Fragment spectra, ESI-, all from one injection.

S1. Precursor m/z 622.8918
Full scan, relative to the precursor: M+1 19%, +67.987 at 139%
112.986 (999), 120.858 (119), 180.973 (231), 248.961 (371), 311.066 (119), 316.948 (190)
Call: Reads as inorganic or metal-containing ion. Estimated probability 0.80. RT 468 s. Energy setting: 57.

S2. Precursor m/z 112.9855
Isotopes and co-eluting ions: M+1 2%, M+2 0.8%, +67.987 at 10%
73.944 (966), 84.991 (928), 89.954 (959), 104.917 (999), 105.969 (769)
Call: C2F3O2-; most likely C2HF3O2 as [M-H]-. No structure assigned. Some main peaks are unassigned, so the spectrum may be mixed. RT 468 s. Energy setting: 57.

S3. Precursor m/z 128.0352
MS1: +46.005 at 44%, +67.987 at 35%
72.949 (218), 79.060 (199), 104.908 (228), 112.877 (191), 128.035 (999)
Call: Composition C5H6NO3-; not identified further. RT 469 s. Energy setting: 57.

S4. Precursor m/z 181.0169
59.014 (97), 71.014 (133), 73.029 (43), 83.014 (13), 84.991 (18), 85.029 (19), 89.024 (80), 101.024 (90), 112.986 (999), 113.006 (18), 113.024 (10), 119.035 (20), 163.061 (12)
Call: No confident formula. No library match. The spectrum may be mixed. RT 469 s. Energy setting: 57.

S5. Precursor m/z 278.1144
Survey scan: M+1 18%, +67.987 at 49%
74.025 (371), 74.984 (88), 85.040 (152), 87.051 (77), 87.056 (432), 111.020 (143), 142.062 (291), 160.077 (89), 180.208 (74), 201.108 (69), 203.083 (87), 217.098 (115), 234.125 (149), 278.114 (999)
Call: [M-H]- of C13H17N3O4; a weak lead is Phe-Gly-Gly, NC(Cc1ccccc1)C(=O)NCC(=O)NCC(=O)O or something close to it. Estimated probability 0.70. RT 470 s. Energy setting: 57.
Structure candidates for C13H17N3O4 [M-H]-, most likely first: Phe-Gly-Gly, NC(Cc1ccccc1)C(=O)NCC(=O)NCC(=O)O, p=0.70; other, p=0.30
Annotated peaks: 74.025 C2H4NO2-; 85.040 C3H5N2O-; 87.056 C3H7N2O-; 111.020 C4H3N2O2-; 142.062 C5H8N3O2-; 160.077 C10H10NO-; 203.083 C11H11N2O2- (C2H5NO2 lost); 217.098 C12H13N2O2- (CH3NO2 lost); 234.125 C12H16N3O2- (CO2 lost); 278.114 C13H16N3O4- precursor

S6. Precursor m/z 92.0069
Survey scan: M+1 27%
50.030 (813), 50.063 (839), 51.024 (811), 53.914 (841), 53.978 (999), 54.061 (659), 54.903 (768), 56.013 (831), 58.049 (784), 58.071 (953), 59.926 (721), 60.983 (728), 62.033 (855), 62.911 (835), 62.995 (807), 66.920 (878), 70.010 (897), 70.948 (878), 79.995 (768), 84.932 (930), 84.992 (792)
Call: Tentative composition C2H3O4-. What was isolated is the M+1 isotope of that ion. RT 470 s. Energy setting: 57.

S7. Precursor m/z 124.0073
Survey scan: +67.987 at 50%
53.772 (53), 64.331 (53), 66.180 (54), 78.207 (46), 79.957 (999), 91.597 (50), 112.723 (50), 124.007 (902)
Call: Likely Taurine, NCCS(=O)(=O)O (C2H7NO3S, [M-H]-). A better scan would help confirm this. Estimated probability 0.86. RT 470 s. Energy setting: 57.
Structure candidates for C2H7NO3S [M-H]-, most likely first: Taurine, NCCS(=O)(=O)O, p=0.86; dimethylsulfamic acid, CN(C)S(=O)(=O)O, p=0.03; other, p=0.11

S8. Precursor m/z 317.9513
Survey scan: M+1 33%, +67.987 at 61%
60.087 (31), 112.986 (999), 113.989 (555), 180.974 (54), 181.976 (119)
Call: Reads as inorganic or metal-containing ion. Estimated probability 0.80. RT 470 s. Energy setting: 57.

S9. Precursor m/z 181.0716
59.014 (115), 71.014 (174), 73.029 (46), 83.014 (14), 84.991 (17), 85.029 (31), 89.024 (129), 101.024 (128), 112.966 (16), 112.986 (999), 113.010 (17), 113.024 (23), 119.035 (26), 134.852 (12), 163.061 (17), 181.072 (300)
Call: [M-H]- of C6H14O6; probably Mannitol, OCC(O)C(O)C(O)C(O)CO or a near isomer. Some main peaks are unassigned, so the spectrum may be mixed. The spectrum may be mixed. RT 471 s. Energy setting: 57.

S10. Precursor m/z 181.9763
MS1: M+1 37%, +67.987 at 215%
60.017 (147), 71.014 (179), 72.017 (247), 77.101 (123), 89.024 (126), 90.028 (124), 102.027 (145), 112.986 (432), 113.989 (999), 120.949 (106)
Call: No confident formula. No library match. RT 471 s. Energy setting: 57.

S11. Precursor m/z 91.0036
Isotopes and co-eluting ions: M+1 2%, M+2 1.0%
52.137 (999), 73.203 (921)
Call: Tentative composition C2H3O4-. A better scan would help confirm this. Some main peaks are unassigned, so the spectrum may be mixed. RT 472 s. Energy setting: 57.

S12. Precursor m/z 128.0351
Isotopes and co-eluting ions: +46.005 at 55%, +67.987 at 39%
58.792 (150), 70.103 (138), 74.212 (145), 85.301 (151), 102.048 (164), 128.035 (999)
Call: Composition C5H6NO3-; not identified further. A better scan would help confirm this. RT 473 s. Energy setting: 57.

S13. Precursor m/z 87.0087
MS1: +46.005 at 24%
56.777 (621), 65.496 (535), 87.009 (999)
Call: Tentative composition C3H3O3-. A better scan would help confirm this. Some main peaks are unassigned, so the spectrum may be mixed. RT 474 s. Energy setting: 57.

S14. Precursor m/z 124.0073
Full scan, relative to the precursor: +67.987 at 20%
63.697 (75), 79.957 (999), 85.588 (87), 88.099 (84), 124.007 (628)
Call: C2H6NO3S-; most likely C2H7NO3S as [M-H]-. No structure assigned. A better scan would help confirm this. Estimated probability 0.91. RT 474 s. Energy setting: 57.
Structure candidates for C2H7NO3S [M-H]-, most likely first: Taurine, NCCS(=O)(=O)O, p=0.42; dimethylsulfamic acid, CN(C)S(=O)(=O)O, p=0.03; other, p=0.55

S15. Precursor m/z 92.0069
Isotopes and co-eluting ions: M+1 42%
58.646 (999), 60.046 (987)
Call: Tentative composition C2H3O4-. What was isolated is the M+1 isotope of that ion. RT 475 s. Energy setting: 57.

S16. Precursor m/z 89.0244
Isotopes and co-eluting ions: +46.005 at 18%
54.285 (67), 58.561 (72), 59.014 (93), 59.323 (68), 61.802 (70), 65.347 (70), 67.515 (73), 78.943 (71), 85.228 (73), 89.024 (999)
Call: Composition C3H5O3-; not identified further. May be an in-source fragment. RT 477 s. Energy setting: 57.

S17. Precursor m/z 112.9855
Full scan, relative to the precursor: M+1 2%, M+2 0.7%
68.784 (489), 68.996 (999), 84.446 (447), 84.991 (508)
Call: [M-H]- of C2HF3O2; best candidate, uncertain: Trifluoroacetic acid, O=C(O)C(F)(F)F. Estimated probability 0.63. RT 477 s. Energy setting: 57.
Structure candidates for C2HF3O2 [M-H]-, most likely first: Trifluoroacetic acid, O=C(O)C(F)(F)F, p=0.63; other, p=0.37
Annotated peaks: 68.996 CF3- (CO2 lost); 84.991 CF3O- (CO lost)

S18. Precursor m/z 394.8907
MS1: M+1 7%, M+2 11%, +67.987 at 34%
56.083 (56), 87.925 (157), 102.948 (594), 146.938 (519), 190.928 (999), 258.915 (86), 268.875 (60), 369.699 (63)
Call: Reads as inorganic or metal-containing ion. Estimated probability 0.80. RT 478 s. Energy setting: 57.

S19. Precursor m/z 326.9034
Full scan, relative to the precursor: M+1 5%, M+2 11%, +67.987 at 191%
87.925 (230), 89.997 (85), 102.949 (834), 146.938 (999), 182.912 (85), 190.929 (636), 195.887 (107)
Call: Reads as inorganic or metal-containing ion. Estimated probability 0.80. RT 479 s. Energy setting: 57.

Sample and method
Sample origin: Homo sapiens; Rickettsia parkeri
Acquired on: Thermo Q Exactive HF hybrid Orbitrap
Sample: strain: A549; treatment: Rickettsia parkeri infection; time: 4 days; material: A549 cells; genotype: Rickettsia parkeri & human
Project: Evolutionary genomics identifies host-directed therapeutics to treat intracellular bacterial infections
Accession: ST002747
